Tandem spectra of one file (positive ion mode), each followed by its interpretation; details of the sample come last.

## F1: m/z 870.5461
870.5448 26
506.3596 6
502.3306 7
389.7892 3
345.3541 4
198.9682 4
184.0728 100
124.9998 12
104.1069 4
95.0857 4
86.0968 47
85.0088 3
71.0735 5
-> Best ion formula, uncertain: C46H81NO12P+. (p = 0.76). Retention time: 12.9 min.
Candidates, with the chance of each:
  CCCCCC(O)C=CC1C(=O)CC(O)C1CCCCCCC(=O)OC(COC(=O)CCCCCCCCc1oc(CCC)c(C)c1C)COP(=O)(O)OCC[N+](C)(C)C as [M+H]+ (0.15)
  CCCCCC(O)C=CC1C(=O)CC(O)C1CCCCCCC(=O)OCC(COP(=O)(O)OCC[N+](C)(C)C)OC(=O)CCCCCCCCc1oc(CCC)c(C)c1C as [M+H]+ (0.08)
  CCC=CCC(C=CC1C2CC(OO2)C1CC=CCCCC(=O)OC(COC(=O)CCCCCCCC=CCCCCCCCC)COP(=O)([O-])OCC[N+](C)(C)C)OO as [M+H]+ (0.03)
  something else (0.74)
Fragment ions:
  86.0968: C5H12N+
  124.9998: C2H6O4P+
  184.0728: C5H15NO4P+
  502.3306: C26H49NO6P+
  506.3596: C26H53NO6P+
  870.5448: C46H81NO12P+ precursor

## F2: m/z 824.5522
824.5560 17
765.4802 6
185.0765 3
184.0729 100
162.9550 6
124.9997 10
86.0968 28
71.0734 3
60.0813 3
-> Best ion formula, uncertain: C47H80NNaO7P+. This ion alone may not settle the call. (p = 0.52). Retention time: 12.9 min.
Fragment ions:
  86.0968: C5H12N+
  765.4802: C44H71NaO7P+
  824.5560: C47H80NNaO7P+ precursor

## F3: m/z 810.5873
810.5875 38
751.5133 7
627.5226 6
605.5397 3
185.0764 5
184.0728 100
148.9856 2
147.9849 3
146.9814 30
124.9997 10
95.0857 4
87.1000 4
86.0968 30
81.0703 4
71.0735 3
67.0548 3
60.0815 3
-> Best ion formula, uncertain: C44H84NNaO8P+. The selected precursor is its M+2 isotope peak. (p = 0.57). Retention time: 13.0 min.

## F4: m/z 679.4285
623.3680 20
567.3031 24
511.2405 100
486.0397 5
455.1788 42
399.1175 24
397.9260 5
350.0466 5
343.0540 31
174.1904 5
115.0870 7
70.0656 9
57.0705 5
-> Neutral losses: C4H8 to 623.3680. Fragments with one fitting formula: 115.0870 C5H11N2O+, 70.0656 C4H8N+, 57.0705 C4H9+. Retention time: 13.0 min.

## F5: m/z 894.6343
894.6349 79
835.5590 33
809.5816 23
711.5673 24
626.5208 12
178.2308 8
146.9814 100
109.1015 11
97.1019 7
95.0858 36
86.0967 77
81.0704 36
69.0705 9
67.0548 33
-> Fragments with one fitting formula: 109.1015 C8H13+, 97.1019 C7H13+, 95.0858 C7H11+, 86.0967 C5H12N+, 81.0704 C6H9+, 69.0705 C5H9+, 67.0548 C5H7+. Retention time: 13.1 min.

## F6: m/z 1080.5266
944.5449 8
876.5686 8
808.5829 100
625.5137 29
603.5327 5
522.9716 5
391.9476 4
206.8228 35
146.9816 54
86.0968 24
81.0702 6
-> Fragments with one fitting formula: 86.0968 C5H12N+, 81.0702 C6H9+. Retention time: 13.1 min.

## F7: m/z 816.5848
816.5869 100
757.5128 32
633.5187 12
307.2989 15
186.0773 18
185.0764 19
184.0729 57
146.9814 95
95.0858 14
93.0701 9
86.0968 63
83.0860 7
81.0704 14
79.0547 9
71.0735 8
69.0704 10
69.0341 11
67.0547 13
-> Best ion formula, uncertain: C46H84NNaO7P+. Class: Glycerophospholipids. (p = 0.57). Retention time: 13.2 min.
Fragment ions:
  67.0547: C5H7+
  69.0341: C4H5O+
  69.0704: C5H9+
  79.0547: C6H7+
  81.0704: C6H9+
  83.0860: C6H11+
  86.0968: C5H12N+
  93.0701: C7H9+
  95.0858: C7H11+
  146.9814: C2H5NaO4P+
  757.5128: C43H75NaO7P+
  816.5869: C46H84NNaO7P+ precursor

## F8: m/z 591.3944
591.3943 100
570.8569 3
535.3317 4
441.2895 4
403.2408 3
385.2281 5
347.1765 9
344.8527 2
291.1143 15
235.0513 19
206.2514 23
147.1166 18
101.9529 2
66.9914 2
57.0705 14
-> Ion C38H56O3P+, likely [M+H]+ of C38H55O3P; structure open. (p = 0.92). Retention time: 13.3 min.
Candidates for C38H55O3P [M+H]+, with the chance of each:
  (4-tert-butylphenyl) bis(2,4-ditert-butylphenyl) phosphite, CC(C)(C)c1ccc(OP(Oc2ccc(C(C)(C)C)cc2C(C)(C)C)Oc2ccc(C(C)(C)C)cc2C(C)(C)C)cc1 (0.21)
  CC(C)(C)c1cccc(OP(Oc2cccc(C(C)(C)C)c2)Oc2c(C(C)(C)C)cc(C(C)(C)C)cc2C(C)(C)C)c1 (0.05)
  something else (0.74)
Fragment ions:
  57.0705: C4H9+
  147.1166: C11H15+
  235.0513: C12H12O3P+
  291.1143: C16H20O3P+
  347.1765: C20H28O3P+
  403.2408: C24H36O3P+
  535.3317: C34H48O3P+
  591.3943: C38H56O3P+ precursor

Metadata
Source: Homo sapiens
Acquired on: Q-Exactive HF
Study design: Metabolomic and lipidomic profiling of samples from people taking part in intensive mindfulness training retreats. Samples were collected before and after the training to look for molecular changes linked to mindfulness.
Time: after training
Treatment: after mindfulness training
Dataset: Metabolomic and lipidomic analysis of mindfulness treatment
Keywords: Metabolomics, lipidomics, LC-MS, mindfulness meditation
